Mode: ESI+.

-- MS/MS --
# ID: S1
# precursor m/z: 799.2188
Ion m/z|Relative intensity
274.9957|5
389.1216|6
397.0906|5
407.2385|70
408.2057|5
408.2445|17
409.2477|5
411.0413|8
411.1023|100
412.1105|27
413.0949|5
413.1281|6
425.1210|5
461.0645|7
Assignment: The ion is C40H40NaO16+. This scan alone may not settle the call. Estimated probability 0.91. Elutes at 323 s.

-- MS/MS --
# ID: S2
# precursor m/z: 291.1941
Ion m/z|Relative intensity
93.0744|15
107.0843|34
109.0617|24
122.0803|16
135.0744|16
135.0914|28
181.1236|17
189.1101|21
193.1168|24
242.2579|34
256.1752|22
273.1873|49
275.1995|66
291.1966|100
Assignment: Not annotated. Elutes at 325 s.

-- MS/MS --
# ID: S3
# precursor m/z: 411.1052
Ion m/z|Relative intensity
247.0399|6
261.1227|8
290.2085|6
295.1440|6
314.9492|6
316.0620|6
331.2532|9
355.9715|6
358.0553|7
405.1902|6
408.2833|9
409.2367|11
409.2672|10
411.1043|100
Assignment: Tentative composition C20H20NaO8+. This scan alone may not settle the call. Elutes at 326 s.

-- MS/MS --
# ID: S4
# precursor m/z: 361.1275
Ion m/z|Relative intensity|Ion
154.0268|11|
163.0746|9|C10H11O2+
165.0164|11|C8H5O4+
171.1187|7|
182.0196|10|
191.0592|16|
191.0933|19|
197.0443|100|C9H9O5+
198.0505|9|
201.0025|8|C7H5O7+
208.1371|13|
229.0502|7|
235.0088|9|
361.1283|91|precursor
Assignment: C19H21O7+; most likely C19H20O7 as [M+H]+. No structure assigned. Estimated probability 0.78. Elutes at 326 s.

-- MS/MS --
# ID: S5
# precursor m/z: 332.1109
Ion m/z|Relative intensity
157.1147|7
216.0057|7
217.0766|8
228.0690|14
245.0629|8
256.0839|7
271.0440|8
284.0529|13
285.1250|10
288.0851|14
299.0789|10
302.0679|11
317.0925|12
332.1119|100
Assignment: Tentative composition C17H18NO6+. This scan alone may not settle the call. Elutes at 329 s.

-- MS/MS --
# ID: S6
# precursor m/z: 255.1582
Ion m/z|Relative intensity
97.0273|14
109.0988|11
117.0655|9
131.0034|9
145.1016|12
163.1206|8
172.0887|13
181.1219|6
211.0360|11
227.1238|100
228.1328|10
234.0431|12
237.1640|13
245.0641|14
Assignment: Tentative composition C14H23O4+. This scan alone may not settle the call. Some main peaks are unassigned, so the spectrum may be mixed. Elutes at 335 s.

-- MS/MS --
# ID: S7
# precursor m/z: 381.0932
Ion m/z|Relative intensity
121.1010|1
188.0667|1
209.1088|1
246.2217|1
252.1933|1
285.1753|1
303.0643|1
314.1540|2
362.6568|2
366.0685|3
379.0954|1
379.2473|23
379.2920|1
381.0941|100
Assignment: Tentative composition C19H18NaO7+. This scan alone may not settle the call. Elutes at 336 s.

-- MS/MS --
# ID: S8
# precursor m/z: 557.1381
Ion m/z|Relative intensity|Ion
151.0320|5|
163.0788|9|
298.0836|10|
326.0778|12|
328.0531|7|
344.0872|15|
359.1129|100|C19H19O7+
360.1157|25|
403.0335|7|
410.0404|5|
451.0880|18|
452.0965|12|
517.1906|6|
555.3224|9|
Assignment: Tentative composition C26H30KO11+. This scan alone may not settle the call. Estimated probability 0.72. Elutes at 338 s.

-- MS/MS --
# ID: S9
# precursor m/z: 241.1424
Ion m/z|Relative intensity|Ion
105.0673|8|
107.0855|85|C8H11+
135.0789|96|C9H11O+
163.0113|9|
163.0730|100|
164.0754|9|
167.1046|28|C10H15O2+ loss of C3H6O2
177.1267|9|C12H17O+ loss of CH2O2 + H2O
181.1220|62|C11H17O2+ loss of C2H4O2
194.1267|10|
195.0976|25|
195.1261|13|
209.1171|39|C12H17O3+ loss of CH4O
210.1195|13|
Assignment: The ion is C13H21O4+. This scan alone may not settle the call. Estimated probability 0.94. Elutes at 341 s.

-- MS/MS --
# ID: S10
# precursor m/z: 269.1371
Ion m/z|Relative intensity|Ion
107.0829|43|
135.0795|100|C9H11O+
163.0727|76|
167.1066|29|C10H15O2+
181.1218|59|C11H17O2+ loss of C3H4O3
191.1039|9|
195.1020|12|C11H15O3+ loss of C3H6O2
209.1169|24|C12H17O3+ loss of C2H4O2
218.0318|13|
226.0489|11|
227.0359|9|
237.0507|13|
241.0449|8|
241.1443|21|
Assignment: C14H21O5+; most likely C14H20O5 as [M+H]+. No structure assigned. This scan alone may not settle the call. Estimated probability 0.73. Elutes at 342 s.

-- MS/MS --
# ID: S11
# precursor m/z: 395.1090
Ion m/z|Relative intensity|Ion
143.1071|3|C8H15O2+
205.0876|2|
227.0556|2|C10H11O6+
230.9288|2|
251.1608|3|
256.9117|2|
305.0937|2|
363.7594|4|
365.0614|29|C18H14NaO7+ loss of C2H6
380.0765|3|
380.1317|3|
382.0832|4|
393.2088|4|
395.1099|100|precursor
Assignment: C20H20NaO7+; most likely C20H20O7 as [M+Na]+. No structure assigned. Estimated probability 0.72. Elutes at 343 s.

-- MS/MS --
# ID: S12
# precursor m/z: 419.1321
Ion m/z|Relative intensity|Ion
313.0345|3|
328.0518|8|
341.0130|3|
343.0792|3|C18H15O7+ loss of C3H8O2
346.0693|4|
347.0764|3|C17H15O8+ loss of C4H8O
361.0892|11|C18H17O8+ loss of C3H6O
371.0780|8|
374.0492|5|
389.0851|49|C19H17O9+ loss of C2H6
390.0851|9|
391.0968|3|
404.1078|8|
419.1316|100|precursor
Assignment: C21H23O9+; most likely C21H22O9 as [M+H]+. No structure assigned. This scan alone may not settle the call. Estimated probability 0.84. Elutes at 343 s.
Possible structures for C21H22O9 [M+H]+ (probability): Natsudaidain, COc1ccc(-c2oc3c(OC)c(OC)c(OC)c(OC)c3c(=O)c2O)cc1OC, p=6%; 6-Hydroxy-3,3',4',5,7,8-hexamethoxyflavone, COc1ccc(-c2oc3c(OC)c(OC)c(O)c(OC)c3c(=O)c2OC)cc1OC, p=4%; COc1ccc(-c2oc3c(OC)c(OC)c(OC)c(O)c3c(=O)c2OC)cc1OC, p=3%; other, p=87%

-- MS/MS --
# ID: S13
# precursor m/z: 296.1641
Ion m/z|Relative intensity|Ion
79.0533|5|C6H7+ (piece *c1ccccc1)
103.0556|5|
105.0712|4|
131.0479|67|C9H7O+
132.0521|3|
135.0785|52|C9H11O+
136.0813|9|
166.1219|25|C10H16NO+
167.1208|3|
175.1599|4|
181.0383|4|
188.1048|3|C12H14NO+ (piece *CCN(C)C(=O)C=Cc1ccccc1)
254.0574|3|
296.1639|100|precursor
Assignment: Likely Herclavine, COc1ccc(CCN(C)C(=O)C=Cc2ccccc2)cc1 (C19H21NO2, [M+H]+). Class: Cinnamic acids and derivatives. Estimated probability 0.76. Elutes at 345 s.
Possible structures for C19H21NO2 [M+H]+ (probability): Herclavine, COc1ccc(CCN(C)C(=O)C=Cc2ccccc2)cc1, p=76%; other, p=24%

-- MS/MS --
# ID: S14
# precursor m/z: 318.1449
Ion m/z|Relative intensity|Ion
107.0844|23|C8H11+
135.0795|61|C9H11O+
163.0721|64|C8H12NaO2+
164.0801|19|
167.1053|15|C10H15O2+
181.1222|56|C11H17O2+
191.1044|13|
195.1013|29|
227.1256|10|
241.1423|61|
250.9672|13|
269.1382|100|
270.1369|24|
318.1415|36|precursor
Assignment: The ion is C19H21NNaO2+. Class: Cinnamic acids and derivatives. Another ion of the same compound would help confirm this. Estimated probability 0.98. Elutes at 345 s.

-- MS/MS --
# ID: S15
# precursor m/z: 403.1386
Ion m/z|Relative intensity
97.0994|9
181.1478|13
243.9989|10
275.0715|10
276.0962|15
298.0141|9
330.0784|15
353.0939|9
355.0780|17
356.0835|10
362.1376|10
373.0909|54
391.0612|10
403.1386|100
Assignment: C21H23O8+; most likely C21H22O8 as [M+H]+. No structure assigned. Elutes at 346 s.

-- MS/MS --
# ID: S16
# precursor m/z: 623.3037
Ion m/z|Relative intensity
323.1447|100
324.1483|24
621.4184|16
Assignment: Tentative composition C30H48NaO12+. Estimated probability 0.52. Elutes at 349 s.

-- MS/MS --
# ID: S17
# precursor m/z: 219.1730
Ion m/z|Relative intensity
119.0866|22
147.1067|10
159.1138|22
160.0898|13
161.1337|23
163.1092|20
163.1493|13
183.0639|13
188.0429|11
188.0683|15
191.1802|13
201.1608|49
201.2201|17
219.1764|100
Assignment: Losses from the precursor: H2O to 201.1608, C4H8 to 163.1092. Elutes at 349 s.

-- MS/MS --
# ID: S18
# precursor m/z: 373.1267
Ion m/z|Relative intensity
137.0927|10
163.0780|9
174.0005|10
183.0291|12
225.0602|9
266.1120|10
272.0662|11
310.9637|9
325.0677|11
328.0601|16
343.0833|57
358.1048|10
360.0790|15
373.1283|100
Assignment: Tentative composition C20H21O7+. Elutes at 350 s.

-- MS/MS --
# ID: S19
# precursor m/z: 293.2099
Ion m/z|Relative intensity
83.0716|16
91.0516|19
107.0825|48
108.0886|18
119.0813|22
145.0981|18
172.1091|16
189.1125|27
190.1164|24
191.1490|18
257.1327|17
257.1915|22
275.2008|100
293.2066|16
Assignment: The ion is C18H29O3+. Some main peaks are unassigned, so the spectrum may be mixed. Elutes at 350 s.

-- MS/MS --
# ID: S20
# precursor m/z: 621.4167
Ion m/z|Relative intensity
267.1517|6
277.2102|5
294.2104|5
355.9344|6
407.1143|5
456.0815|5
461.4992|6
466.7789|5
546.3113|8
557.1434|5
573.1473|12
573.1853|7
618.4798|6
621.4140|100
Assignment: Tentative composition C30H62NaO11+. Another ion of the same compound would help confirm this. Elutes at 352 s.

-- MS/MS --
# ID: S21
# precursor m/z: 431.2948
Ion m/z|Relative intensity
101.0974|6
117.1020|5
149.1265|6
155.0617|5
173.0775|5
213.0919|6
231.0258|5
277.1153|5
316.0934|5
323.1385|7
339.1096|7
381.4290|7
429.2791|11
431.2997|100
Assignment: Low-mass fragments fit 149.1265 C6H17N2O2+, 117.1020 C5H13N2O+. Elutes at 355 s.

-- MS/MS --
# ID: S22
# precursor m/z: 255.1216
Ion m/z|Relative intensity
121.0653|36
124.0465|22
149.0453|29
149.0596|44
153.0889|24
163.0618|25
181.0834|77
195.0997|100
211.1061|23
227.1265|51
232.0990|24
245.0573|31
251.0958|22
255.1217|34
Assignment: Tentative composition C13H19O5+. Elutes at 357 s.

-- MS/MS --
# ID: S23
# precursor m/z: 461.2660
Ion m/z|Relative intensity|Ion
117.0680|6|C9H9+
121.1000|10|C9H13+
123.1170|7|C9H15+
147.1108|11|
159.1206|11|
181.1572|6|C12H21O+
191.1237|6|
201.0571|7|
248.1074|7|
262.2231|5|
335.2552|100|C21H35O3+
336.2538|14|
341.2372|5|
385.1671|5|
Assignment: C23H42O7P+; most likely C23H41O7P as [M+H]+. No structure assigned. This scan alone may not settle the call. Estimated probability 0.71. Elutes at 358 s.
Possible structures for C23H41O7P [M+H]+ (probability): CCC=CCC=CCC=CCCCCCCCC(=O)OCC(O)COP(=O)(O)OCC, p=28%; CCCCCC=CCC=CCC=CCCCCC(=O)OCC(O)COP(=O)(O)OCC, p=20%; other, p=52%

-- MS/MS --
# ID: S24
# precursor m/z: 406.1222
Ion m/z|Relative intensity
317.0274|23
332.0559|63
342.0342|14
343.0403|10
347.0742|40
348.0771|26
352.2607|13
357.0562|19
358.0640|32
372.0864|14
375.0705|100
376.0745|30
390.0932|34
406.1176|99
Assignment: Tentative composition C20H21O9+. What was isolated is the M+1 isotope of that ion. Estimated probability 0.68. Elutes at 359 s.

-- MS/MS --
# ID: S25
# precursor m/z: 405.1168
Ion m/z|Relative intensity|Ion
289.0349|3|C14H9O7+
317.0271|5|C15H9O8+ loss of C5H12O
332.0479|9|
346.0518|4|
347.0759|17|C17H15O8+ loss of C3H6O
348.0806|5|
354.0701|2|
357.0605|12|C18H13O8+ loss of C2H8O
361.0909|2|C18H17O8+ loss of C2H4O
375.0718|21|C18H15O9+ loss of C2H6
389.0827|4|C19H17O9+ loss of CH4
390.0897|11|
403.1389|3|
405.1174|100|precursor
Assignment: Tentatively 5,7-Dihydroxy-3,6,8,3',4'-pentamethoxyflavone, COc1ccc(-c2oc3c(OC)c(O)c(OC)c(O)c3c(=O)c2OC)cc1OC or a related isomer (C20H20O9, [M+H]+). Class: Flavonoids. Estimated probability 0.51. Elutes at 359 s.
Possible structures for C20H20O9 [M+H]+ (probability): COc1ccc(-c2oc3c(OC)c(OC)c(O)c(O)c3c(=O)c2OC)cc1OC, p=16%; 5,7-Dihydroxy-3,6,8,3',4'-pentamethoxyflavone, COc1ccc(-c2oc3c(OC)c(O)c(OC)c(O)c3c(=O)c2OC)cc1OC, p=11%; 3,5-dihydroxy-6,7,8,3',4'-pentamethoxyflavone, COc1ccc(-c2oc3c(OC)c(OC)c(OC)c(O)c3c(=O)c2O)cc1OC, p=4%; other, p=69%

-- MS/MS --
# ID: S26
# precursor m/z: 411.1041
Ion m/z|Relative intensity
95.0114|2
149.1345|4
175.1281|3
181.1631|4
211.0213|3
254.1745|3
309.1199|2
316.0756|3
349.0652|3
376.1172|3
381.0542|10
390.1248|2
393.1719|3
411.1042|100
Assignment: C20H20NaO8+; most likely C20H20O8 as [M+Na]+. No structure assigned. Elutes at 363 s.

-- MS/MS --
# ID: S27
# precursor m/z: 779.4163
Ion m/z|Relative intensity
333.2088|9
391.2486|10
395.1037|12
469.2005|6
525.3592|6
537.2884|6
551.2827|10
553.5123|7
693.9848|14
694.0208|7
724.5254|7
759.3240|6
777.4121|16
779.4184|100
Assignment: Unknown. Elutes at 364 s.

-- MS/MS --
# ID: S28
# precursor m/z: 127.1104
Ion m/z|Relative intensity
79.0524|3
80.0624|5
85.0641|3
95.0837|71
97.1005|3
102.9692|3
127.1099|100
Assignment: Losses from the precursor: CH4O to 95.0837. Tentative formulas, best first: C8H15O+ (score 0.53, explains 81%). Elutes at 365 s.

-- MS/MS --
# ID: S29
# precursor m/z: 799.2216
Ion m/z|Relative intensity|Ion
155.0790|12|
311.1224|12|C17H20NaO4+
365.2781|13|
411.1013|100|
412.1074|21|
437.1922|28|
438.1991|37|
557.2228|15|
709.3265|15|
722.1672|17|
795.4306|27|
796.5306|18|
797.3968|19|
797.5419|13|
Assignment: The ion is C40H40NaO16+. This scan alone may not settle the call. Estimated probability 0.92. Elutes at 365 s.
Possible structures for C20H20O8 [2M+Na]+ (probability): 5-Demethylnobiletin, COc1ccc(-c2cc(=O)c3c(O)c(OC)c(OC)c(OC)c3o2)cc1OC, p=11%; other, p=89%

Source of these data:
Organism: Citrus sinensis
MS platform: maXis 4G
Extract: ethanol (100%)
Material: leaf
Dataset: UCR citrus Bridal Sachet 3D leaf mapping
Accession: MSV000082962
